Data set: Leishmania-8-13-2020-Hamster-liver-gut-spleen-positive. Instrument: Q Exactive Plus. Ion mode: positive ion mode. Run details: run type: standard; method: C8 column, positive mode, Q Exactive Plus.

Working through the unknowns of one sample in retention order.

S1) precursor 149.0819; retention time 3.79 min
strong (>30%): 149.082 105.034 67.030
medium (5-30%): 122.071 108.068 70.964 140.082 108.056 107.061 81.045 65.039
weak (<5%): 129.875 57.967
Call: Ion C7H9N4+, likely [M+H]+ of C7H8N4; structure open.

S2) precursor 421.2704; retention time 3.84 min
strong (>30%): 155.010 [C3H8O5P+] 98.985 [H4O4P+]
medium (5-30%): 57.071 [C4H9+] 95.086 [C7H11+] 71.086 [C5H11+] 85.102 [C6H13+] 81.071 [C6H9+] 67.055 [C5H7+] 97.101 [C7H13+] 69.070 [C5H9+] 109.102 [C8H13+] 83.086 [C6H11+] 55.055 [C4H7+] 184.074 267.268 [C18H35O+] 86.097
weak (<5%): 57.034 [C3H5O+] 263.961 85.874 393.803 122.923
Call: Ion formula probably C21H42O6P+. Confidence 0.74.
Chance of each structure for C21H41O6P [M+H]+: CPA(18:0/0:0), CCCCCCCCCCCCCCCCCC(=O)OCC1COP(=O)(O)O1 (41%) | none of these (59%)

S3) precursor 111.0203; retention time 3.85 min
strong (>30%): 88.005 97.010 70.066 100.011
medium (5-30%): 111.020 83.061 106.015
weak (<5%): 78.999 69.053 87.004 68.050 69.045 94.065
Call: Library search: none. Formula: undetermined.

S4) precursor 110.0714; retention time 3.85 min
strong (>30%): 110.071 [C5H8N3+ (precursor)]
medium (5-30%): 87.004 69.045 [C3H5N2+ (loss of C2H3N)] 68.050 [C4H6N+ (loss of CH2N2)]
weak (<5%): 83.061 [C4H7N2+ (loss of HCN)] 93.045 [C5H5N2+ (loss of NH3)] 77.999 96.010 82.066 99.014 72.938 67.030
Call: Ion formula probably C5H8N3+. Confidence 0.76.

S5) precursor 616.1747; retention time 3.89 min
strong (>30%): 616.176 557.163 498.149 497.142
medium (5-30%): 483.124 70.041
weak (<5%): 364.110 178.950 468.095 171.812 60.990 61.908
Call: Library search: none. Ranked ion formulas (unconfirmed): C24H36NNaO14P+ 0.20; C40H26NO6+ 0.12.

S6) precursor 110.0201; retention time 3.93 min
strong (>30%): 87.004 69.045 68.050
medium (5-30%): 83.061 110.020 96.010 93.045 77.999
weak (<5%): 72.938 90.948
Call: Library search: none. Formula: undetermined.

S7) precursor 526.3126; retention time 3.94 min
strong (>30%): 341.304 88.040 [C3H6NO2+] 98.985 [H4O4P+] 57.071 [C4H9+]
medium (5-30%): 106.050 [C3H8NO3+] 421.271 155.010 [C3H8O5P+] 71.086 [C5H11+] 385.275 354.302 [C21H40NO3+] 81.071 [C6H9+] 95.086 [C7H11+] 60.045 [C2H6NO+] 109.102 [C8H13+] 69.071 [C5H9+] 67.055 [C5H7+] 91.054 [C7H7+] 57.034 [C3H5O+] 133.088 97.102 [C7H13+] 79.055 [C6H7+] 324.159 [C13H27NO6P+] 258.221 394.086 356.330
weak (<5%): 146.097 [C10H12N+]
Call: Ion formula C24H49NO9P+; adduct and structure open. Likely class: Glycerophospholipids. Confidence 1.00.

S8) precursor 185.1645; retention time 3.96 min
strong (>30%): 72.081 [C4H10N+] 114.092 [C6H12NO+ (loss of C4H9N)] 116.972 141.139 [C8H17N2+ (loss of C2H4O)] 185.165 [C10H21N2O+ (precursor)]
medium (5-30%): 117.980 114.956 139.988 70.066 [C4H8N+] 115.964 98.097 [C6H12N+ (loss of C4H9NO)] 161.970 140.996 98.962 132.967 97.076 [C5H9N2+ (loss of C5H12O)] 112.100 142.123 [C8H16NO+ (loss of C2H5N)] 156.991
weak (<5%): 155.983 96.081 [C6H10N+ (loss of C4H11NO)] 133.975 58.943 125.107 74.938 86.097 86.060 75.946 168.139 143.959 73.085 57.935 102.957 58.066
Call: Ion formula probably C10H21N2O+. Confidence 0.71.

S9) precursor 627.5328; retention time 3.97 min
strong (>30%): 627.533 [C39H72NaO4+ (precursor)] 341.305 [C21H41O3+] 91.055 [C7H7+] 57.071 [C4H9+] 81.070 [C6H9+] 95.086 [C7H11+] 67.055 [C5H7+] 71.086 [C5H11+] 79.055 [C6H7+] 105.070 [C8H9+] 93.070 [C7H9+]
medium (5-30%): 119.086 [C9H11+] 85.102 [C6H13+] 69.071 [C5H9+] 55.055 [C4H7+] 109.102 [C8H13+] 133.101 [C10H13+] 203.179 [C15H23+] 107.086 [C8H11+] 117.070 [C9H9+] 97.102 [C7H13+] 131.086 [C10H11+] 83.086 [C6H11+] 95.050 [C6H7O+] 147.117 [C11H15+] 123.117 [C9H15+] 121.101 [C9H13+] 267.269 [C18H35O+] 395.315 97.065 [C6H9O+] 145.101 [C11H13+] 129.070 [C10H9+]
weak (<5%): 55.019 [C3H3O+] 161.133 [C12H17+] 137.132 [C10H17+] 53.039 [C4H5+]
Call: Ion formula probably C39H72NaO4+. Another ion of the same compound would help confirm this. Confidence 0.73.

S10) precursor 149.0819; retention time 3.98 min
strong (>30%): 149.082 [C7H9N4+ (precursor)] 105.034 67.030 [C3H3N2+ (loss of C4H6N2)]
medium (5-30%): 108.069 [C6H8N2+•] 122.071 [C6H8N3+ (loss of HCN)] 108.056 [C5H6N3+ (loss of C2H3N)] 107.061 [C6H7N2+ (loss of CH2N2)] 81.045 [C4H5N2+ (loss of C3H4N2)] 140.083 121.028 109.077 [C6H9N2+ (loss of CN2)]
weak (<5%): 107.048 80.032 61.089
Call: Ion C7H9N4+, likely [M+H]+ of C7H8N4; structure open. Confidence 0.78.
Chance of each structure for C7H8N4 [M+H]+: (4,6-Dimethylpyrimidin-2-yl)cyanamide, Cc1cc(C)nc(NC#N)n1 (17%) | (2,6-dimethylpyrimidin-4-yl)cyanamide, Cc1cc(NC#N)nc(C)n1 (10%) | 5,7-dimethyl-[1,2,4]triazolo[1,5-a]pyrimidine, Cc1cc(C)n2ncnc2n1 (6%) | none of these (67%)

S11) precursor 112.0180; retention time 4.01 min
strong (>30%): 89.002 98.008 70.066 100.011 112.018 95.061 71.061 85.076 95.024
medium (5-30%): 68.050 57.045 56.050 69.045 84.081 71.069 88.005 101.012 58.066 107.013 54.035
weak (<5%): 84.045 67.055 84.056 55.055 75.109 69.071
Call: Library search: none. Formula: undetermined.

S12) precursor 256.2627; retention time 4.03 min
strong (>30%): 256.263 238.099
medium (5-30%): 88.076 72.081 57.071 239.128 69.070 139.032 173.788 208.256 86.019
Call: Ion formula probably C16H34NO+.

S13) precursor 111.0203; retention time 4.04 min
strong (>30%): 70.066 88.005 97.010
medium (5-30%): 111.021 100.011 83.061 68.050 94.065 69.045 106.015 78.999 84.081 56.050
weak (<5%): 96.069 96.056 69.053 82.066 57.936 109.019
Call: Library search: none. Formula: undetermined.

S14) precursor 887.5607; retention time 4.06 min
strong (>30%): 627.534 341.305 [C21H41O3+]
medium (5-30%): 67.055 [C5H7+] 81.070 [C6H9+] 95.086 [C7H11+] 91.055 [C7H7+] 283.018 93.070 [C7H9+] 79.055 [C6H7+] 105.070 [C8H9+] 71.086 [C5H11+] 119.086 [C9H11+] 109.101 [C8H13+] 85.102 [C6H13+] 69.071 [C5H9+] 83.086 [C6H11+] 107.086 [C8H11+] 269.226 184.074 97.102 [C7H13+] 133.101 [C10H13+] 203.179 [C15H23+]
weak (<5%): 131.085 [C10H11+] 129.070 [C10H9+] 95.050 [C6H7O+] 427.523 121.101 [C9H13+] 197.077 123.117 473.875 351.298 296.708 167.959
Call: Ion formula probably C47H84O13P+. Confidence 0.58.

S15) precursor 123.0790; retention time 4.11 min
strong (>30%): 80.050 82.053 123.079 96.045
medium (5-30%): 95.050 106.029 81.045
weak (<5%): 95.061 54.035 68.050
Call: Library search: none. Formula: undetermined. By mass alone: 95.050 C6H7O+, 81.045 C4H5N2+, 80.050 C5H6N+.

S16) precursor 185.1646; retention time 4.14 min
strong (>30%): 72.081 [C4H10N+] 114.092 [C6H12NO+ (loss of C4H9N)] 116.972 141.139 [C8H17N2+ (loss of C2H4O)] 185.165 [C10H21N2O+ (precursor)]
medium (5-30%): 117.980 114.957 115.964 139.988 98.097 [C6H12N+ (loss of C4H9NO)] 132.967 140.996 161.970 70.066 [C4H8N+] 97.076 [C5H9N2+ (loss of C5H12O)] 98.962 112.100 142.123 [C8H16NO+ (loss of C2H5N)] 155.983 156.991 133.975
weak (<5%): 96.081 [C6H10N+ (loss of C4H11NO)] 86.097 [C5H12N+ (loss of C5H9NO)] 125.107 58.943 168.138 74.938 100.112 86.060 143.959 57.935 102.956 125.973 126.128 124.113
Call: Ion formula probably C10H21N2O+. Confidence 0.71.
